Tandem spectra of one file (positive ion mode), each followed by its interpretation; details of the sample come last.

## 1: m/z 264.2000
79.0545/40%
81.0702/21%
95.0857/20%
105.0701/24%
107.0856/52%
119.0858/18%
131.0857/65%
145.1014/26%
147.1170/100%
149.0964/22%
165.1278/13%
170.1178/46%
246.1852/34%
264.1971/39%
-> No formula scored well. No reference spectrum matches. Eluted at 499 s.

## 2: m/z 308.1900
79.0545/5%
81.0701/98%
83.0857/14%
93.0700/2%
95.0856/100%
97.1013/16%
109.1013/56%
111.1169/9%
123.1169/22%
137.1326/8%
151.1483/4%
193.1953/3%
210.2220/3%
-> Small ions: 137.1326 C10H17+, 123.1169 C9H15+, 111.1169 C8H15+, 109.1013 C8H13+, 97.1013 C7H13+, 95.0856 C7H11+, 83.0857 C6H11+, 81.0701 C6H9+. Tentative formulas, best first: C14H30NO4S+ (score 0.40, explains 97%). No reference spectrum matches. Eluted at 546 s.

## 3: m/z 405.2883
81.0690/7%
91.0532/7%
93.0688/9%
94.0640/32%
95.0844/8%
105.0688/7%
107.0855/5% C8H11+
119.0858/9% C9H11+
126.0316/27% C2H9NO3P+
133.1013/8% C10H13+
245.2264/6% C18H29+ loss of C2H13N2O4P
262.2532/100% C18H32N+ loss of C2H10NO4P
280.2639/13% C18H34NO+ loss of C2H8NO3P
370.2527/8%
-> Tentative composition C20H42N2O4P+. Confidence 0.54. Eluted at 517 s.
Structure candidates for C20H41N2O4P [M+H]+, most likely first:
CCCCCCCCCC=CCCC=CC(O)C(N)COP(=O)(O)CCN (in silico) (13%)
something else (87%)

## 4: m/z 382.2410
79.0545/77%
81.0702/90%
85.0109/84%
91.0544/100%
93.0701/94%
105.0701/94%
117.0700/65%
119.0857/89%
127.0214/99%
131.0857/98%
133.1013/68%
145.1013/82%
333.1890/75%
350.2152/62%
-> Losses from the precursor: CH4O to 350.2152. Tentative formulas, best first: C21H36NO3S+ (score 0.76, explains 100%). Top candidate: [M+H]+ of C21H35NO3S. Under C21H36NO3S+: main product ions: 350.2152 C20H32NO2S+, 333.1890 C20H29O2S+, 145.1013 C11H13+, 133.1013 C10H13+, 131.0857 C10H11+, 127.0214 C6H7OS+, 119.0857 C9H11+, 117.0700 C9H9+, 105.0701 C8H9+, 93.0701 C7H9+, 91.0544 C7H7+, 85.0109 C4H5S+, 81.0702 C6H9+, 79.0545 C6H7+. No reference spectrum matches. Eluted at 510 s.

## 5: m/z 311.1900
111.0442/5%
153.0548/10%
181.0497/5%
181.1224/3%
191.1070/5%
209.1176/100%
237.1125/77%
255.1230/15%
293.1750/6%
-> Small ions: 111.0442 C6H7O2+. No formula scored well. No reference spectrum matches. Eluted at 554 s.

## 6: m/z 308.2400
79.0545/1% C6H7+
81.0702/14% C6H9+
83.0858/2% C6H11+
95.0857/15% C7H11+
97.1014/2% C7H13+
109.1014/8% C8H13+ loss of C14H17N
111.1170/1% C8H15+ loss of C14H15N
123.1170/3% C9H15+ loss of C13H15N
137.1326/1% C10H17+ loss of C12H13N
151.1481/1% C11H19+ loss of C11H11N
308.2373/100% C22H30N+ precursor
-> Tentative composition C22H30N+. Confidence 0.76. Eluted at 549 s.

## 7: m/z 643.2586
107.0858/3% C8H11+
109.1017/1%
171.0657/2%
195.0630/26% C8H12NaO4+
213.0739/10% C8H14NaO5+
281.0995/41% C12H18NaO6+
299.1094/12%
367.1368/27% C16H24NaO8+
385.1476/12% C16H26NaO9+
453.1738/11% C20H30NaO10+ loss of C8H14O5
471.1818/8%
539.2086/7%
557.2233/6% C26H37O13+ loss of C2H7NaO2
643.2583/100% C28H44NaO15+ precursor
-> [M+Na]+ of C28H44O15, probably CC(O)CC(=O)OC(C)CC(=O)OC(C)CC(=O)OC(C)CC(=O)OC(C)CC(=O)OC(C)CC(=O)OC(C)CC(=O)O. Likely class: Carboxylic acids and derivatives. Confidence 0.79. Eluted at 530 s.
Structure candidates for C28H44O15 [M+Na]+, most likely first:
CC(O)CC(=O)OC(C)CC(=O)OC(C)CC(=O)OC(C)CC(=O)OC(C)CC(=O)OC(C)CC(=O)OC(C)CC(=O)O (79%)
something else (21%)

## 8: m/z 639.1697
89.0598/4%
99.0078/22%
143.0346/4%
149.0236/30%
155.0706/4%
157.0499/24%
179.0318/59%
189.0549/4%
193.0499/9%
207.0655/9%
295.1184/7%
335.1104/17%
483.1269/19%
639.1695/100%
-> Small ions: 157.0499 C7H9O4+, 155.0706 C8H11O3+, 143.0346 C6H7O4+, 99.0078 C4H3O3+, 89.0598 C4H9O2+. Tentative formulas, best first: C30H32NaO14+ (score 0.45, explains 97%). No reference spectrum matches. Eluted at 526 s.

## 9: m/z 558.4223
81.0701/3%
99.0807/5% C6H11O+
101.0963/3%
104.1075/2%
115.0755/11% C6H11O2+
117.0912/100% C6H13O2+
175.1332/42% C9H19O3+
184.0738/3%
233.1756/15% C12H25O4+
291.2171/4%
447.3467/8%
448.3494/2%
541.3929/3%
-> Tentatively PPG (9), CC(O)COC(C)COC(C)COC(C)COC(C)COC(C)COC(C)COC(C)COC(C)CO (C27H56O10, [M+NH4]+). Likely class: Organooxygen compounds. Confidence 0.67. Eluted at 507 s.
Structure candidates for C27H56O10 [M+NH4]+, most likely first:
PPG (9), CC(O)COC(C)COC(C)COC(C)COC(C)COC(C)COC(C)COC(C)COC(C)CO (67%)
something else (33%)

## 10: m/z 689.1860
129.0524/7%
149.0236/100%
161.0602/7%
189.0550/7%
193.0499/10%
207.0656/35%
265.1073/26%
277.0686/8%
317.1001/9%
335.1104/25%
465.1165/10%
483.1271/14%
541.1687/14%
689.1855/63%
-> Tentative formulas, best first: C34H34NaO14+ (score 0.24, explains 97%). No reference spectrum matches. Eluted at 558 s.

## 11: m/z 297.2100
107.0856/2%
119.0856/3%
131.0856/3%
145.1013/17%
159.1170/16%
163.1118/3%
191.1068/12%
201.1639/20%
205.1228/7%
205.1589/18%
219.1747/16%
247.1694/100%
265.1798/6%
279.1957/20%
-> No formula scored well. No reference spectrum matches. Eluted at 550 s.

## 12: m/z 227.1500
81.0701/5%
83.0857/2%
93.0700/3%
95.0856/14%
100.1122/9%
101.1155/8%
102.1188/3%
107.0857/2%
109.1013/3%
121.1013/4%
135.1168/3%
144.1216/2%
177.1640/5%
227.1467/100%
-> Small ions: 135.1168 C10H15+, 121.1013 C9H13+, 109.1013 C8H13+, 100.1122 C6H14N+, 95.0856 C7H11+, 93.0700 C7H9+. No formula scored well. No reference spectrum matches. Eluted at 508 s.

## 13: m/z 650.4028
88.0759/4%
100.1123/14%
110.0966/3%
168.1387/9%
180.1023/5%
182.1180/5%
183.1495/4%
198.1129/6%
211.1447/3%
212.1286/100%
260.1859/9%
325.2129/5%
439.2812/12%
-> Small ions: 168.1387 C10H18NO+, 100.1123 C6H14N+. Tentative formulas, best first: C34H56N3O9+ (score 0.24, explains 100%). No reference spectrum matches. Eluted at 557 s.

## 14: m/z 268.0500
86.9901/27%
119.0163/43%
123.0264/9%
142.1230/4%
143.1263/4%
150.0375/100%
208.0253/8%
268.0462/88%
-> No formula scored well. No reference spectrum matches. Eluted at 536 s.

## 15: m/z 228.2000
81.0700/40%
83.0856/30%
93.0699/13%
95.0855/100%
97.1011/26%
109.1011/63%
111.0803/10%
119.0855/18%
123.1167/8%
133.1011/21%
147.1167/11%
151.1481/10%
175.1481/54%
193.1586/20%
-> No formula scored well. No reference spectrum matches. Eluted at 558 s.

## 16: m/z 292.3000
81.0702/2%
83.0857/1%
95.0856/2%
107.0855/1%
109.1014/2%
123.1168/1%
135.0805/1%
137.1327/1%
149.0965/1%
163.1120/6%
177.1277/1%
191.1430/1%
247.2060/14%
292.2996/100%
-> Small ions: 123.1168 C9H15+, 109.1014 C8H13+, 95.0856 C7H11+, 83.0857 C6H11+, 81.0702 C6H9+. No formula scored well. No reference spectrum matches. Eluted at 553 s.

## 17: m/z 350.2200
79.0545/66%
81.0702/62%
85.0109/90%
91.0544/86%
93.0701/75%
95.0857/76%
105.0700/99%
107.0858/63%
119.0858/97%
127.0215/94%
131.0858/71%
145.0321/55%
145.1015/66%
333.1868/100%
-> Small ions: 145.1015 C11H13+, 131.0858 C10H11+, 119.0858 C9H11+, 107.0858 C8H11+, 105.0700 C8H9+, 95.0857 C7H11+, 93.0701 C7H9+, 91.0544 C7H7+, 81.0702 C6H9+, 79.0545 C6H7+. No formula scored well. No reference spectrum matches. Eluted at 555 s.

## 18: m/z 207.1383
81.0702/4% C6H9+ loss of C7H10O2
85.0286/16% C4H5O2+ loss of C9H14
109.1014/10% C8H13+ loss of C5H6O2
119.0857/5% C9H11+ loss of C4H8O2
121.1013/3% C9H13+ loss of C4H6O2
123.1170/13% C9H15+ loss of C4H4O2
137.0599/4% C8H9O2+ loss of C5H10
147.1171/7% C11H15+ loss of C2H4O2
149.0236/24%
149.0963/7% C10H13O+ loss of C3H6O
151.0756/4% C9H11O2+ loss of C4H8
165.1276/5% C11H17O+ loss of C2H2O
189.1276/6% C13H17O+ loss of H2O
207.1383/100% C13H19O2+ precursor
-> The ion is C13H19O2+. Confidence 0.99. Eluted at 504 s.

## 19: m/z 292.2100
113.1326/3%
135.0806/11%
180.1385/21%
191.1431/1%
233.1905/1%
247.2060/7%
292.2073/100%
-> Small ions: 113.1326 C8H17+. No formula scored well. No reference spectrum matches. Eluted at 522 s.

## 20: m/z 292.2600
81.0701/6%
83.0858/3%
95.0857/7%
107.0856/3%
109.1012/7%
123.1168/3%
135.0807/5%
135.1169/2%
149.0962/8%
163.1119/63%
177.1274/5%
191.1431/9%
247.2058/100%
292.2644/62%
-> Small ions: 81.0701 C6H9+. No formula scored well. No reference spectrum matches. Eluted at 552 s.

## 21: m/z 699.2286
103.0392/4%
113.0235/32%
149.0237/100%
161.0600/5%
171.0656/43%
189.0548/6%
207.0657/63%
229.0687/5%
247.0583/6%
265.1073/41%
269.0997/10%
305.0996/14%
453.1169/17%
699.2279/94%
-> Small ions: 171.0656 C8H11O4+, 113.0235 C5H5O3+. No formula scored well. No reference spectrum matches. Eluted at 556 s.

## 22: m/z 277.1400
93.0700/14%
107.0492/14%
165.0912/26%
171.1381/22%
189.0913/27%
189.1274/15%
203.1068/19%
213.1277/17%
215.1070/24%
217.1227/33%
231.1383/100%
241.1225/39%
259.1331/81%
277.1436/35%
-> Small ions: 171.1381 C10H19O2+, 165.0912 C10H13O2+, 107.0492 C7H7O+, 93.0700 C7H9+. No formula scored well. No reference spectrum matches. Eluted at 544 s.

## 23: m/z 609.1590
99.0078/43% C4H3O3+
149.0236/88% C8H5O3+
157.0499/56% C7H9O4+
161.0601/6% C10H9O2+
179.0318/81% C7H8NaO4+
189.0550/7% C11H9O3+
207.0656/35% C11H11O4+
247.0579/3%
265.1073/58% C14H17O5+
287.0882/2%
305.0996/6% C14H18NaO6+
385.0901/15% C18H18NaO8+
453.1163/12% C22H22NaO9+ loss of C7H8O4
609.1591/100% C29H30NaO13+ precursor
-> Likely formula C29H30O13 ([M+Na]+, ion C29H30NaO13+). Likely class: Carboxylic acids and derivatives. This ion alone may not settle the call. Confidence 0.88. Eluted at 543 s.

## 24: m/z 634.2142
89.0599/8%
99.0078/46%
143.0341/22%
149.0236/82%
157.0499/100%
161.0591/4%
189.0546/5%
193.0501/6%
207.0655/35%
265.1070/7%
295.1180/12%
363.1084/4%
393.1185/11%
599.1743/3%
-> Tentative formulas, best first: C30H36NO14+ (score 0.85, explains 88%). Under C30H36NO14+: fragment formulas: 393.1185 C19H21O9+, 363.1084 C18H19O8+, 295.1180 C15H19O6+, 265.1070 C14H17O5+, 207.0655 C11H11O4+, 193.0501 C10H9O4+, 189.0546 C11H9O3+, 157.0499 C7H9O4+, 149.0236 C8H5O3+, 143.0341 C6H7O4+, 99.0078 C4H3O3+, 89.0599 C4H9O2+. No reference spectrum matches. Eluted at 527 s.

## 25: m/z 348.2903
85.1014/22% C6H13+
88.0758/23% C4H10NO+
100.0758/9% C5H10NO+
102.0914/5% C5H12NO+
106.0863/3%
116.1072/3%
118.0864/100% C5H12NO2+
135.0806/7% C9H11O+
144.1021/14% C7H14NO2+
162.1127/37%
222.1492/11% C13H20NO2+ loss of C9H18
261.2214/4% C18H29O+ loss of C4H9NO
330.3004/9%
339.2145/2%
-> The ion is C22H38NO2+. Likely class: Benzene and substituted derivatives. A better scan would help confirm this. Confidence 0.97. Eluted at 562 s.

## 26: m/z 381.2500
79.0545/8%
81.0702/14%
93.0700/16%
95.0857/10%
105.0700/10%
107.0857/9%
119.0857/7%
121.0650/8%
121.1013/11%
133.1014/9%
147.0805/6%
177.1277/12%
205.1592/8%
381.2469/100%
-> Small ions: 133.1014 C10H13+, 121.1013 C9H13+, 121.0650 C8H9O+, 119.0857 C9H11+, 107.0857 C8H11+, 105.0700 C8H9+, 95.0857 C7H11+, 93.0700 C7H9+, 81.0702 C6H9+, 79.0545 C6H7+. No formula scored well. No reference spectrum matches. Eluted at 511 s.

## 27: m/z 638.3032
87.0443/21% C4H7O2+
105.0548/4%
155.0706/100% C8H11O3+
173.0813/16% C8H13O4+
191.0918/7% C8H15O5+
241.1075/14% C12H17O5+
259.1179/22% C12H19O6+
277.1280/5% C12H21O7+
345.1551/12% C16H25O8+
363.1660/5% C16H27O9+
431.1924/3%
449.2007/2%
-> [M+NH4]+ of C28H44O15, probably CC(O)CC(=O)OC(C)CC(=O)OC(C)CC(=O)OC(C)CC(=O)OC(C)CC(=O)OC(C)CC(=O)OC(C)CC(=O)O. Likely class: Carboxylic acids and derivatives. Confidence 0.75. Eluted at 530 s.
Structure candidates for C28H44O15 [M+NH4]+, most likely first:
CC(O)CC(=O)OC(C)CC(=O)OC(C)CC(=O)OC(C)CC(=O)OC(C)CC(=O)OC(C)CC(=O)OC(C)CC(=O)O (75%)
something else (25%)

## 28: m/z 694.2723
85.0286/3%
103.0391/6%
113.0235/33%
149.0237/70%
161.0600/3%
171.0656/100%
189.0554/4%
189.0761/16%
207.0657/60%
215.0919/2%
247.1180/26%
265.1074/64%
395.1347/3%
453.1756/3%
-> Tentative formulas, best first: C33H44NO15+ (score 0.52, explains 98%). Top candidate: [M+NH4]+ of C33H40O15. Under C33H44NO15+: fragments: 265.1074 C14H17O5+, 247.1180 C11H19O6+, 207.0657 C11H11O4+, 189.0761 C8H13O5+, 171.0656 C8H11O4+, 149.0237 C8H5O3+, 113.0235 C5H5O3+, 103.0391 C4H7O3+. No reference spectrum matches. Eluted at 555 s.

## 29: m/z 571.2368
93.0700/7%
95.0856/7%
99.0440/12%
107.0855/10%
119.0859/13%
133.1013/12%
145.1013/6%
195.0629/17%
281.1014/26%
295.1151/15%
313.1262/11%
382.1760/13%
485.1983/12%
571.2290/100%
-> Small ions: 145.1013 C11H13+, 133.1013 C10H13+, 119.0859 C9H11+, 107.0855 C8H11+, 99.0440 C5H7O2+, 95.0856 C7H11+, 93.0700 C7H9+. No formula scored well. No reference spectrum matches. Eluted at 518 s.

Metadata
Source given for the study: environmental samples
MS platform: Q Exactive
Material: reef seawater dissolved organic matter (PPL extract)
Setting: coral reef, Moorea
Extract: solid-phase extraction (PPL)
Data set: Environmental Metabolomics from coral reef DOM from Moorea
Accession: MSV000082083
